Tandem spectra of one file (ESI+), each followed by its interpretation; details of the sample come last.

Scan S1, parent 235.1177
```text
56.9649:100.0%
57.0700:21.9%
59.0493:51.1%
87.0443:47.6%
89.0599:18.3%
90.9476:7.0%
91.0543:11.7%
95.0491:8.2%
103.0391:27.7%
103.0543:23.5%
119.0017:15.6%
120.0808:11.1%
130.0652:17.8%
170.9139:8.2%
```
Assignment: Neutral losses: C6H10O4 to 89.0599. Small ions: 130.0652 C9H8N+, 120.0808 C8H10N+, 103.0391 C4H7O3+, 89.0599 C4H9O2+, 87.0443 C4H7O2+, 59.0493 C3H7O+, 57.0700 C4H9+. Possible markers: 130.0652 (indole methylene), 89.0599 (polyethylene glycol unit). CE 60.

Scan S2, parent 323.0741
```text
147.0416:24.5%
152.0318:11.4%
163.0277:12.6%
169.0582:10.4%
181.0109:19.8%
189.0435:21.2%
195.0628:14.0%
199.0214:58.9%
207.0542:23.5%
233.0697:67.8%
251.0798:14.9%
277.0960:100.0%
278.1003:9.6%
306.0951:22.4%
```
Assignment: C13H16NaO8+; most likely C13H16O8 as [M+Na]+. No structure assigned. Some main peaks are unassigned, so the spectrum may be mixed. CE 30.

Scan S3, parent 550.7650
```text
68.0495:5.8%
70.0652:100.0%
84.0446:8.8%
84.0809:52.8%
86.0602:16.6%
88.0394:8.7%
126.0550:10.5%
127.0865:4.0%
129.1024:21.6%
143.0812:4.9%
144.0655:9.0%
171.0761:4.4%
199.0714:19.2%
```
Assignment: Small ions: 144.0655 C6H10NO3+, 129.1024 C6H13N2O+, 126.0550 C6H8NO2+, 88.0394 C3H6NO2+, 86.0602 C4H8NO+, 84.0809 C5H10N+, 84.0446 C4H6NO+, 70.0652 C4H8N+, 68.0495 C4H6N+. Possible markers: 84.0809 (lysine or pipecolate immonium), 70.0652 (proline immonium). CE 80.

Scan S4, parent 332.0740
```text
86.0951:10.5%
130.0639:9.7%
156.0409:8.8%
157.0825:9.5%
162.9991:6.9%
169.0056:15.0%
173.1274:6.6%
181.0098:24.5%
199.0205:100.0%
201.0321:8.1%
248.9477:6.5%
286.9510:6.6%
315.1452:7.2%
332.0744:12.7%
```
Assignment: The ion is C14H15NNaO7+. This scan alone may not settle the call. CE 25.

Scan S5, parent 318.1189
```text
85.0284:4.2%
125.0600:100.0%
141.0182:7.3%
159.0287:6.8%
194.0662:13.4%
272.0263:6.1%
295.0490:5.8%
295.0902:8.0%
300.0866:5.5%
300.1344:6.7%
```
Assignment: Tentatively Cc1ccc(O)c(OC2OC(C(=O)O)C(O)C(O)C2O)c1 or a related isomer (C13H16O8, [M+NH4]+). CE 15.
Peaks:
  m/z 85.0284 C4H5O2+
  m/z 125.0600 C7H9O2+ (loss of C6H11NO6)
  m/z 141.0182 C6H5O4+ (loss of C7H15NO4)
  m/z 159.0287 C6H7O5+ (loss of C7H13NO3)
  m/z 194.0662 C6H12NO6+ (loss of C7H8O2)
Candidates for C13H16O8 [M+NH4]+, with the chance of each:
  Cc1ccc(O)c(OC2OC(C(=O)O)C(O)C(O)C2O)c1, p=0.11
  COc1ccc(OC2OC(C(=O)O)C(O)C(O)C2O)cc1, p=0.07
  4-Methylcatechol 1-glucuronide, Cc1ccc(OC2OC(C(=O)O)C(O)C(O)C2O)c(O)c1, p=0.03
  other, p=0.79

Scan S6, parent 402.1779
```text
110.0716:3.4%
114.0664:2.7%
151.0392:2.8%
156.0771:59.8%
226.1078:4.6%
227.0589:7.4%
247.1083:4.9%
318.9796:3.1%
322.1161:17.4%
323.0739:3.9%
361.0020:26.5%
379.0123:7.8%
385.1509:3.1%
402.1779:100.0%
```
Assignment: C19H24N5O5+; most likely C19H23N5O5 as [M+H]+. No structure assigned. CE 15.
Peaks:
  m/z 110.0716 C5H8N3+
  m/z 114.0664 C4H8N3O+
  m/z 151.0392 C8H7O3+
  m/z 156.0771 C6H10N3O2+
  m/z 226.1078 C11H16NO4+ (loss of C8H8N4O)
  m/z 227.0589 C13H9NO3+•
  m/z 247.1083 C13H15N2O3+ (loss of C6H9N3O2)
  m/z 322.1161 C13H16N5O5+ (loss of C6H8)
  m/z 385.1509 C19H21N4O5+ (loss of NH3)
  m/z 402.1779 C19H24N5O5+ (precursor)
Candidates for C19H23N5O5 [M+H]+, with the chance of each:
  NC(=O)C(CCC(=O)NC(Cc1cnc[nH]1)C(=O)O)NC(=O)Cc1ccccc1 (in silico), p=0.04
  CC=C(N)C(=O)NC(Cc1ccc(O)cc1)C(=O)NC(Cc1cnc[nH]1)C(=O)O (in silico), p=0.04
  CC=C(NC(=O)C(N)Cc1ccc(O)cc1)C(=O)NC(Cc1cnc[nH]1)C(=O)O (in silico), p=0.03
  CC(NC(=O)C(Cc1ccccc1)NC=O)C(=O)NC(Cc1cnc[nH]1)C(=O)O (in silico), p=0.03
  other, p=0.86

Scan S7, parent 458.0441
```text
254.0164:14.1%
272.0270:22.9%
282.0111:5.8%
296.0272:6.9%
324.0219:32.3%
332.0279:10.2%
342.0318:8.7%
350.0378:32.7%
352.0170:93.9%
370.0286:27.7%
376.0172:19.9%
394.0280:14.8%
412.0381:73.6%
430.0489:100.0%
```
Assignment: Neutral losses: CO to 430.0489, CH2O2 to 412.0381, CH2O2 + H2O to 394.0280. CE 15.

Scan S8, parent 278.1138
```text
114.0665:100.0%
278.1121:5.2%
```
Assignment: Small ions: 114.0665 C4H8N3O+. Candidate ion formulas, none certain: C13H16N3O4+ (score 0.84, explains 58%). If right, neutral C13H15N3O4, [M+H]+. CE 20.

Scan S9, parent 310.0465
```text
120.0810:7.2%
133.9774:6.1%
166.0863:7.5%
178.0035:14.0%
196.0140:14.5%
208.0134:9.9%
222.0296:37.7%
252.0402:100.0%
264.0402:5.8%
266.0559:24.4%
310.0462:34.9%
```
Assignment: Neutral losses: CO2 to 266.0559, C5H8O4 to 178.0035. Small ions: 120.0810 C8H10N+. CE 25.

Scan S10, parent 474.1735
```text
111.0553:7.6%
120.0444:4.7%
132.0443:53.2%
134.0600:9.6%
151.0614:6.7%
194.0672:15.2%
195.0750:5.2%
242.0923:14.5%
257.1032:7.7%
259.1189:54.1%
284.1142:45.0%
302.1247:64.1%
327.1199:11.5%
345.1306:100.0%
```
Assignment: Likely Folinic acid, Nc1nc(=O)c2c([nH]1)NCC(CNc1ccc(C(=O)NC(CCC(=O)O)C(=O)O)cc1)N2C=O (C20H23N7O7, [M+H]+). CE 50.
Peaks:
  m/z 111.0553 C5H7N2O+
  m/z 120.0444 C7H6NO+
  m/z 132.0443 C8H6NO+
  m/z 134.0600 C8H8NO+
  m/z 151.0614 C6H7N4O+
  m/z 242.0923 C13H12N3O2+
  m/z 345.1306 C15H17N6O4+ (loss of C5H7NO3)
Candidates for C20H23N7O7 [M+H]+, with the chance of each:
  Folinic acid, Nc1nc(=O)c2c([nH]1)NCC(CNc1ccc(C(=O)NC(CCC(=O)O)C(=O)O)cc1)N2C=O, p=0.70
  other, p=0.30

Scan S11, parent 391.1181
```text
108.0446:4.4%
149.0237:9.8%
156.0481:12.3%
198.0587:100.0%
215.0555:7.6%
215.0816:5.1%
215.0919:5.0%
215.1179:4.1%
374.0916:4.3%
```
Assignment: Tentatively CSc1cc(NC(C)=O)ccc1OC1OC(C(=O)O)C(O)C(O)C1O or a related isomer (C15H19NO8S, [M+NH4]+). Class: Organooxygen compounds. CE 25.
Peaks:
  m/z 108.0446 C6H6NO+
  m/z 149.0237 C8H5O3+
  m/z 156.0481 C7H10NOS+
  m/z 198.0587 C9H12NO2S+ (loss of C6H11NO6)
  m/z 215.0555 C9H11O6+ (loss of C6H12N2O2S)
  m/z 215.0816 C12H11N2O2+ (loss of C3H12O6S)
  m/z 215.0919 C10H15O5+ (loss of C5H8N2O3S)
  m/z 215.1179 C13H15N2O+ (loss of C2H8O7S)
  m/z 374.0916 C15H20NO8S+ (loss of NH3)
Candidates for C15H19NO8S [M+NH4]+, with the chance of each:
  CSc1cc(NC(C)=O)ccc1OC1OC(C(=O)O)C(O)C(O)C1O, p=0.64
  CSc1cc(OC2OC(C(=O)O)C(O)C(O)C2O)ccc1NC(C)=O (in silico), p=0.04
  other, p=0.32

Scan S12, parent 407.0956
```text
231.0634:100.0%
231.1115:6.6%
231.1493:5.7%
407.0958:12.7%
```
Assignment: C17H20NaO10+; most likely C17H20O10 as [M+Na]+. No structure assigned. This ion alone may not settle the call. CE 25.
Peaks:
  m/z 231.0634 C11H12NaO4+ (loss of C6H8O6)
  m/z 407.0958 C17H20NaO10+ (precursor)

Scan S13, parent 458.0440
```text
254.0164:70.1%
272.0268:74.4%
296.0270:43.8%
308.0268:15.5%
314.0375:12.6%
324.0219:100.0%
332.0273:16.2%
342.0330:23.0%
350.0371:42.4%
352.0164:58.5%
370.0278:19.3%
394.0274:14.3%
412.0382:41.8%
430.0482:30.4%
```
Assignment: Neutral losses: CO to 430.0482, CH2O2 to 412.0382, CH2O2 + H2O to 394.0274. CE 25.

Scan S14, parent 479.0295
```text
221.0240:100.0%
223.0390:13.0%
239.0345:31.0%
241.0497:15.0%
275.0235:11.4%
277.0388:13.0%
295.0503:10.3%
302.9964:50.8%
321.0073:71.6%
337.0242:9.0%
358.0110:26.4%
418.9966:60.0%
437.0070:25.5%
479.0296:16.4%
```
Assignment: Neutral losses: C6H8O6 to 302.9964. CE 25.

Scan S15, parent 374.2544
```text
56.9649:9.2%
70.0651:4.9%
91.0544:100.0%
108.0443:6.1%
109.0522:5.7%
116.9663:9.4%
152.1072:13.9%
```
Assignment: Ion formula probably C19H36NO6+. CE 80.
Peaks:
  m/z 70.0651 C4H8N+
  m/z 91.0544 C7H7+
  m/z 108.0443 C6H6NO+
  m/z 152.1072 C9H14NO+

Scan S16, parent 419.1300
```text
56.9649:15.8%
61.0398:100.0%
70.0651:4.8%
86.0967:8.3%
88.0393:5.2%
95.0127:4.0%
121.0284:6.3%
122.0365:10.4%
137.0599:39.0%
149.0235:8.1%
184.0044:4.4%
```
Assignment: Small ions: 137.0599 C8H9O2+, 88.0393 C3H6NO2+, 86.0967 C5H12N+. CE 80.

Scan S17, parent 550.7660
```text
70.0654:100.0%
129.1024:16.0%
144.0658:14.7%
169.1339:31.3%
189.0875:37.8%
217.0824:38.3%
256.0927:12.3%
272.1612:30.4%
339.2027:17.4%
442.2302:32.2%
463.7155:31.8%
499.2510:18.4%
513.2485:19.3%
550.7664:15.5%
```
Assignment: Small ions: 169.1339 C9H17N2O+, 144.0658 C6H10NO3+, 129.1024 C6H13N2O+, 70.0654 C4H8N+. Possible markers: 70.0654 (proline immonium). CE 25.

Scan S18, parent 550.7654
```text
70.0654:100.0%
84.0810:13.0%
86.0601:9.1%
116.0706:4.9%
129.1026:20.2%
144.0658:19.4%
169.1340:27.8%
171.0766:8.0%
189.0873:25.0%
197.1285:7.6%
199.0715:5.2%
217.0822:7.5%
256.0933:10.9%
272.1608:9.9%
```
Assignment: Small ions: 171.0766 C7H11N2O3+, 169.1340 C9H17N2O+, 144.0658 C6H10NO3+, 129.1026 C6H13N2O+, 86.0601 C4H8NO+, 84.0810 C5H10N+, 70.0654 C4H8N+. Possible markers: 70.0654 (proline immonium). CE 40.

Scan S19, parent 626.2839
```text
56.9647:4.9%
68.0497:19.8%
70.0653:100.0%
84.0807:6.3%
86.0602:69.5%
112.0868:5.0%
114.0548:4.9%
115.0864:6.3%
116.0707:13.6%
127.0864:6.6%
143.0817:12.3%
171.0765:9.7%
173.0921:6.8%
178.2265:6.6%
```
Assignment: Small ions: 173.0921 C7H13N2O3+, 171.0765 C7H11N2O3+, 143.0817 C6H11N2O2+, 127.0864 C6H11N2O+, 116.0707 C5H10NO2+, 115.0864 C5H11N2O+, 86.0602 C4H8NO+, 84.0807 C5H10N+, 70.0653 C4H8N+, 68.0497 C4H6N+. Possible markers: 70.0653 (proline immonium). CE 80.

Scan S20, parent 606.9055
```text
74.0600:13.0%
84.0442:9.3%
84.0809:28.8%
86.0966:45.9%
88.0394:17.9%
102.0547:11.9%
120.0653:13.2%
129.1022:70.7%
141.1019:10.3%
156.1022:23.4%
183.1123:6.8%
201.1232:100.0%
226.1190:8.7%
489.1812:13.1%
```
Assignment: Small ions: 156.1022 C8H14NO2+, 129.1022 C6H13N2O+, 120.0653 C4H10NO3+, 102.0547 C4H8NO2+, 88.0394 C3H6NO2+, 86.0966 C5H12N+, 84.0809 C5H10N+, 84.0442 C4H6NO+, 74.0600 C3H8NO+. Possible markers: 86.0966 (leucine or isoleucine immonium), 84.0809 (lysine or pipecolate immonium). CE 40.

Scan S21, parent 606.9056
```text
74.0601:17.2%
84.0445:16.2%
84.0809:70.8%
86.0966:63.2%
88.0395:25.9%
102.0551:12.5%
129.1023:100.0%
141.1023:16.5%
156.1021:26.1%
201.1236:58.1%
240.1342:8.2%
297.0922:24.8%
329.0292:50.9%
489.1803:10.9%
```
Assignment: Small ions: 156.1021 C8H14NO2+, 141.1023 C7H13N2O+, 129.1023 C6H13N2O+, 102.0551 C4H8NO2+, 88.0395 C3H6NO2+, 86.0966 C5H12N+, 84.0809 C5H10N+, 84.0445 C4H6NO+, 74.0601 C3H8NO+. Possible markers: 86.0966 (leucine or isoleucine immonium), 84.0809 (lysine or pipecolate immonium), 84.0445 (glutamate or glutamine fragment). CE 50.

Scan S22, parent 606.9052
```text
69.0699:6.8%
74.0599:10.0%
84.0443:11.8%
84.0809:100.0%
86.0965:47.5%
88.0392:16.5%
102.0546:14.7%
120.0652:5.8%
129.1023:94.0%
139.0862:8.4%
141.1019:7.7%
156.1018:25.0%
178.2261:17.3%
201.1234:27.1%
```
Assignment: Small ions: 156.1018 C8H14NO2+, 129.1023 C6H13N2O+, 88.0392 C3H6NO2+, 86.0965 C5H12N+, 84.0809 C5H10N+, 84.0443 C4H6NO+, 74.0599 C3H8NO+, 69.0699 C5H9+. Possible markers: 86.0965 (leucine or isoleucine immonium), 84.0809 (lysine or pipecolate immonium). CE 60.

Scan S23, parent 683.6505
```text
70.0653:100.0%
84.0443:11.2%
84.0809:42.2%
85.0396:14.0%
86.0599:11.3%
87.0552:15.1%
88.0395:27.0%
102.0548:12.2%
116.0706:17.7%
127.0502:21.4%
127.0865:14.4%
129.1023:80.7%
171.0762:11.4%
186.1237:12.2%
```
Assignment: Small ions: 171.0762 C7H11N2O3+, 129.1023 C6H13N2O+, 127.0865 C6H11N2O+, 127.0502 C5H7N2O2+, 116.0706 C5H10NO2+, 102.0548 C4H8NO2+, 88.0395 C3H6NO2+, 87.0552 C3H7N2O+, 86.0599 C4H8NO+, 85.0396 C3H5N2O+, 84.0809 C5H10N+, 84.0443 C4H6NO+, 70.0653 C4H8N+. Possible markers: 84.0809 (lysine or pipecolate immonium), 70.0653 (proline immonium). CE 60.

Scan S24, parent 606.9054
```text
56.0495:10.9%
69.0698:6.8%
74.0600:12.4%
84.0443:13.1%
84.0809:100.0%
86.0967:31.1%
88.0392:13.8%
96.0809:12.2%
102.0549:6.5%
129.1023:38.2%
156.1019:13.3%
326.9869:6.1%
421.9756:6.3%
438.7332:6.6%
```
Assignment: Small ions: 156.1019 C8H14NO2+, 129.1023 C6H13N2O+, 102.0549 C4H8NO2+, 96.0809 C6H10N+, 88.0392 C3H6NO2+, 86.0967 C5H12N+, 84.0809 C5H10N+, 84.0443 C4H6NO+, 74.0600 C3H8NO+, 69.0698 C5H9+, 56.0495 C3H6N+. Possible markers: 86.0967 (leucine or isoleucine immonium), 84.0809 (lysine or pipecolate immonium). CE 80.

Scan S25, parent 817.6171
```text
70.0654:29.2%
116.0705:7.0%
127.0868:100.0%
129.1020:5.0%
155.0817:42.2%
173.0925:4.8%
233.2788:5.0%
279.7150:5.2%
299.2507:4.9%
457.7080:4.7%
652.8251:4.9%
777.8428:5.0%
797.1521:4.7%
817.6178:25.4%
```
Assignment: Small ions: 155.0817 C7H11N2O2+, 129.1020 C6H13N2O+, 127.0868 C6H11N2O+, 116.0705 C5H10NO2+, 70.0654 C4H8N+. Possible markers: 70.0654 (proline immonium). CE 25.

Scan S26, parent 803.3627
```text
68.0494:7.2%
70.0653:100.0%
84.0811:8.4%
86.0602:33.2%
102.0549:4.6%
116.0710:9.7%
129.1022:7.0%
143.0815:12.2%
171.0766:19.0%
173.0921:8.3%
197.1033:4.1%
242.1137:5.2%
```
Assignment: Small ions: 173.0921 C7H13N2O3+, 171.0766 C7H11N2O3+, 143.0815 C6H11N2O2+, 129.1022 C6H13N2O+, 116.0710 C5H10NO2+, 86.0602 C4H8NO+, 84.0811 C5H10N+, 70.0653 C4H8N+, 68.0494 C4H6N+. Possible markers: 70.0653 (proline immonium). CE 50.

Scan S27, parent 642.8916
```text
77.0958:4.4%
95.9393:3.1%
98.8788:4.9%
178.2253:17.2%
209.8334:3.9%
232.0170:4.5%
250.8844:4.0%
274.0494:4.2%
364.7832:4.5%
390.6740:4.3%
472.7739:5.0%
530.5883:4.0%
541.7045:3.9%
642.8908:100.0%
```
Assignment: Likely inorganic or metal-containing ion. CE 10.

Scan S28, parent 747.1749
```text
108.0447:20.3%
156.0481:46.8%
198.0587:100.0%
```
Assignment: Tentatively CSc1cc(NC(C)=O)ccc1OC1OC(C(=O)O)C(O)C(O)C1O or a related isomer (C15H19NO8S, [2M+H]+). This ion alone may not settle the call. CE 40.
Peaks:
  m/z 108.0447 C6H6NO+
  m/z 156.0481 C7H10NOS+
  m/z 198.0587 C9H12NO2S+

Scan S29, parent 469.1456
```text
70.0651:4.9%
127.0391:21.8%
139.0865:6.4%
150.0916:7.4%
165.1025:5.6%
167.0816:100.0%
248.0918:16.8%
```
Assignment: Candidate ion formulas, none certain: C20H25N2O11+ (score 0.84, explains 91%). If right, neutral C20H24N2O11, [M+H]+. If C20H25N2O11+: assigned ions: 248.0918 C13H14NO4+, 167.0816 C8H11N2O2+, 165.1025 C9H13N2O+, 150.0916 C9H12NO+, 139.0865 C7H11N2O+, 127.0391 C6H7O3+, 70.0651 C4H8N+. CE 50.

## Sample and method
Study organism: Homo sapiens
Study: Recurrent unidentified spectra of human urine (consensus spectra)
